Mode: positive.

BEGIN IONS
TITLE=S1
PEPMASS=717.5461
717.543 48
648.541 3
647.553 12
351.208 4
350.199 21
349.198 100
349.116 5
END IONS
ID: Ion C45H74NaO5+, likely [M+Na]+ of C45H74O5; structure open. (p = 0.80). Elutes at 714 s.
Structure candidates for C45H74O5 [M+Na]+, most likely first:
0.45 CCCCCC(O)C=CC1C(O)CC(O)C1CC=CCC(=O)OC1CCC2(C)C(=CCC3C2CCC2(C)C(C(C)CCCC(C)C)CCC32)C1
0.55 something else

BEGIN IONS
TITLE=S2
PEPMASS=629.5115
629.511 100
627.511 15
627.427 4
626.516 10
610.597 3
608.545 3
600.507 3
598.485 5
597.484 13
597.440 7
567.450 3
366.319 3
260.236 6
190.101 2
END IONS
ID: Best ion formula, uncertain: C38H70NaO5+. A better scan would help confirm this. Elutes at 628 s.

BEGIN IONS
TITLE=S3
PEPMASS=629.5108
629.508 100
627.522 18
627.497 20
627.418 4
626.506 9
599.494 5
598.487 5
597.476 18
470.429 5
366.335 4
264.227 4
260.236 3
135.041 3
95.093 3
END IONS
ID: Best ion formula, uncertain: C38H70NaO5+. A better scan would help confirm this. Elutes at 627 s.

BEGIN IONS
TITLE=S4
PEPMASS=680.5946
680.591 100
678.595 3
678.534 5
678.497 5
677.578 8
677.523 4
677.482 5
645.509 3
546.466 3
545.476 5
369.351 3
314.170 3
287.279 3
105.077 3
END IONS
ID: Best ion formula, uncertain: C45H78NO3+. This ion alone may not settle the call. Elutes at 637 s.

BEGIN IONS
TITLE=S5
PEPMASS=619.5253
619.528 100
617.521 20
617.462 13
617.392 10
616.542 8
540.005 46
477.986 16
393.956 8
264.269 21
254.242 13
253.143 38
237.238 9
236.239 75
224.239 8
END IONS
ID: Best ion formula, uncertain: C39H71O5+. This ion alone may not settle the call. Much of the strong signal is not assigned to this ion. Elutes at 650 s.

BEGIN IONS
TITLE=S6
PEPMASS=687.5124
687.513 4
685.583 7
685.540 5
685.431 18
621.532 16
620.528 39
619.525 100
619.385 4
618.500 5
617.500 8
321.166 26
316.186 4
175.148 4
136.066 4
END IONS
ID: Likely inorganic or metal-containing ion. (p = 0.80). Elutes at 648 s.

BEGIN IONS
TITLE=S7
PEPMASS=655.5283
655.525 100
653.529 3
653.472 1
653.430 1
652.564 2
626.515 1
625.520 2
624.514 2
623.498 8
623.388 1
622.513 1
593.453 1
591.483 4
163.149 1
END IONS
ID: Losses from the precursor: CH2O to 625.520. Low-mass fragments fit 163.149 C12H19+. Elutes at 628 s.

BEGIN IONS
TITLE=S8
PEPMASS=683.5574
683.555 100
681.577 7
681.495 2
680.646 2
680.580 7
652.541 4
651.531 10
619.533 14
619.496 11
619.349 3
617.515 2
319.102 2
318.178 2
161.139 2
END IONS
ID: Losses from the precursor: CH4O to 651.531. Low-mass fragments fit 161.139 C6H17N4O+. Elutes at 658 s.

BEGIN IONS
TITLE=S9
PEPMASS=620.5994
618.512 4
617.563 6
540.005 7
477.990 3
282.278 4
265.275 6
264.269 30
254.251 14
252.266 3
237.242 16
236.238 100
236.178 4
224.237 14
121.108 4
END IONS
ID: A weak lead: Cer 40:2;O2, C40H77NO3, [M+H]+. (p = 0.52). Elutes at 641 s.
Peaks:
224.237 = C15H30N+
236.238 = C16H30N+
254.251 = C16H32NO+
264.269 = C18H34N+
282.278 = C18H36NO+

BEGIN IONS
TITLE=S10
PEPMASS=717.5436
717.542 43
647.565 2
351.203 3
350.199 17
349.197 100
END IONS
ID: Ion C45H74NaO5+, likely [M+Na]+ of C45H74O5; structure open. Elutes at 715 s.

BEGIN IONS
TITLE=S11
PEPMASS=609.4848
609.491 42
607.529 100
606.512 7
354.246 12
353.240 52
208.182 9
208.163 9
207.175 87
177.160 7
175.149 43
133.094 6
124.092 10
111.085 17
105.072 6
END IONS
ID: No annotation. Elutes at 630 s.

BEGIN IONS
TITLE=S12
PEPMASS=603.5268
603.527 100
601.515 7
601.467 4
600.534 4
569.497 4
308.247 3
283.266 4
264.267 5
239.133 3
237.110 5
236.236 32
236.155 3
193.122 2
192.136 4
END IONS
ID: Candidate ion formulas, none certain: C34H71N2O6+, score 0.16. Elutes at 646 s.

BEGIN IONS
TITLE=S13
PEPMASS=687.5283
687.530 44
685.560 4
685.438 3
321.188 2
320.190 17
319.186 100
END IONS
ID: Candidate ion formulas, none certain: C39H76O7P+, score 0.24. Elutes at 717 s.

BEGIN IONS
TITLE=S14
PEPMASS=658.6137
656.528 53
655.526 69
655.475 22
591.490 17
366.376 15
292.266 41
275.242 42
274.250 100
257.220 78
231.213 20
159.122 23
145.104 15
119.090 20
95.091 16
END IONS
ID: Best ion formula, uncertain: C43H80NO3+. Much of the strong signal is not assigned to this ion. Elutes at 641 s.

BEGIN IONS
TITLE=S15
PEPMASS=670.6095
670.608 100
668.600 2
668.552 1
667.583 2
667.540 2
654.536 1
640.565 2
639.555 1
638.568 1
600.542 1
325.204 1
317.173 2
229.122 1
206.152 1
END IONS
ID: Best ion formula, uncertain: C44H80NO3+. A better scan would help confirm this. Elutes at 686 s.

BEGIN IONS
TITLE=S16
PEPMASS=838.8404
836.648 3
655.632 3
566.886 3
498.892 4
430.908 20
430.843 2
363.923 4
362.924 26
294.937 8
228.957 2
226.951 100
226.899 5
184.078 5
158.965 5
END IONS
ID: Probably not a sample metabolite as such: salt cluster ion, C12H8O20F6Na11+. (p = 0.89). Elutes at 737 s.

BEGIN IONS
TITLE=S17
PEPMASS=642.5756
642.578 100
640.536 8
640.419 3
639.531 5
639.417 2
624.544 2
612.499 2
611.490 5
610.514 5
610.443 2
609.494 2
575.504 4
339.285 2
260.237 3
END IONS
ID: Best ion formula, uncertain: C42H76NO3+. A better scan would help confirm this. Elutes at 636 s.

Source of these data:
Source given for the study: animalia
Mass spectrometer: maXis
Preparation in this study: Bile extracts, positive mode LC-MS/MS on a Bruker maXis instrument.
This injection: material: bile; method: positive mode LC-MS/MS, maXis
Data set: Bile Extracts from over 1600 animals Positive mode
Keywords: Bile Acids, Animals, Bile Salts
MassIVE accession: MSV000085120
